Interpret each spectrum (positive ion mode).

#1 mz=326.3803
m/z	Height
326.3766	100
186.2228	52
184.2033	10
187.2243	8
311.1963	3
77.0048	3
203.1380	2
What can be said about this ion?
Ion formula C22H48N+; adduct and structure open. A better scan would help confirm this. Retention 7.4 min.

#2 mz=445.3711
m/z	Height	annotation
165.0898	100	C10H13O2+
166.0928	18
137.0956	13	C9H13O+
95.0875	5
151.0737	4	C9H11O2+
443.3276	4
91.0528	4	C7H7+
143.0830	4
167.0938	4
81.0338	3
355.2214	3
Identity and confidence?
Ion C29H49O3+, likely [M+H]+ of C29H48O3; structure open. Class: Prenol lipids. Estimated probability 0.90. Retention 7.4 min.
Chance of each structure for C29H48O3 [M+H]+: 0.09 Cc1c(C)c2c(c(C)c1O)CCC(C)(CCCC(C)CCCC(C)CCCC(C)C=O)O2 (in silico); 0.04 Cc1c(C)c2c(c(C)c1O)CCC(C)(CCCC(C)CCCC(C)CCCC1(C)CO1)O2 (in silico); 0.03 Cc1c(C)c2c(c(C)c1O)CC(=O)C(C)(CCCC(C)CCCC(C)CCCC(C)C)O2; 0.84 something else

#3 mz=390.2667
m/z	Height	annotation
136.0392	100	C7H6NO2+
108.0432	39	C6H6NO+
152.0331	29	C7H6NO3+
95.0845	17	C7H11+
81.0689	16	C6H9+
134.0237	16	C7H4NO2+
121.1006	15	C9H13+
218.0815	15
110.0609	13
180.0289	13	C8H6NO4+
93.0707	13
204.0667	12
69.0695	11	C5H9+
107.0835	11
Best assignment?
Ion C23H36NO4+, likely [M+H]+ of C23H35NO4; structure open. Class: Benzene and substituted derivatives. Estimated probability 0.87. Retention 7.8 min.

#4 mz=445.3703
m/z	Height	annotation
165.0898	100	C10H13O2+
205.1245	20
149.0968	19
191.1076	12
107.0843	12	C8H11+
109.0991	11
163.1125	9
217.1205	9	C14H17O2+
137.0946	9	C9H13O+
97.1003	8	C7H13+
203.1436	7
187.1088	7
175.1123	6
69.0708	6
Best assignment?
Tentative composition C29H49O3+. Another ion of the same compound would help confirm this. Estimated probability 0.88. Retention 8.3 min.

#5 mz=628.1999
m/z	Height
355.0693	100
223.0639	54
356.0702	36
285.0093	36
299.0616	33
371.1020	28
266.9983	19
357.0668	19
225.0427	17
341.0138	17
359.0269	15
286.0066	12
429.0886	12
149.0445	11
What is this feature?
Likely siloxane background ion. Estimated probability 0.95. Retention 9.0 min.

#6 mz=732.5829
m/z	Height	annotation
414.2998	100	C26H40NO3+
415.3036	33
339.2674	26	C24H35O+
416.3079	7
432.3131	6
321.2594	6	C17H37O5+
158.0811	3
306.2053	3
243.2110	3
304.1881	2
340.2730	2
393.2973	2
322.2617	2
211.1434	2
Identity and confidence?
Ion C44H78NO7+, likely [M+H]+ of C44H77NO7; structure open. Estimated probability 0.86. Retention 9.2 min.
Chance of each structure for C44H77NO7 [M+H]+: 0.16 CCCCCCC(O)CCCCCCCCCCC(=O)OC1CCC2(C)C(CCC3C2CC(O)C2(C)C(C(C)CCC(=O)NCC(=O)O)CCC32)C1 (in silico); 0.84 something else

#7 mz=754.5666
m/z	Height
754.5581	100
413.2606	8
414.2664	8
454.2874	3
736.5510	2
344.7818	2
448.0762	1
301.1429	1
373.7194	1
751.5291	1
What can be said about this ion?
Tentative composition C44H77NNaO7+. Another ion of the same compound would help confirm this. Retention 9.2 min.

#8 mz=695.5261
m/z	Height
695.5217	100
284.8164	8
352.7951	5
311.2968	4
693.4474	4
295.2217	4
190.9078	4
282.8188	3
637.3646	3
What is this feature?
Tentative composition C42H72NaO6+. A better scan would help confirm this. Retention 9.6 min.

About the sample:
Organism: Homo sapiens
Acquired on: maXis
Preparation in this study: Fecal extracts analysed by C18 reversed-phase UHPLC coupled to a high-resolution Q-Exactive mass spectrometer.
Clinical group: ulcerative colitis
Material: feces
Project: IBD Severity Part 2 Human Samples
